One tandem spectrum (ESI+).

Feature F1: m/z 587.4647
- Minor (below 5%): 57.0705 [C4H9+] / 121.1011 [C9H13+] / 151.8135 / 333.2386
- Moderate (5-20%): 311.2578 [C19H35O3+]
- Major (above 20% of base peak): 587.4647 [C35H64NaO5+ (precursor)]
-> Ion formula probably C35H64NaO5+. Retention 67.0 min.

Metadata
Species: Bathymodiolus brooksi
Instrument: Q Exactive
Preparation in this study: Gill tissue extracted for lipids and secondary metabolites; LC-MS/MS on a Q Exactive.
Sample: material: gill tissue
Project: Bathymodiolus comp
Keywords: metabolomics
Accession: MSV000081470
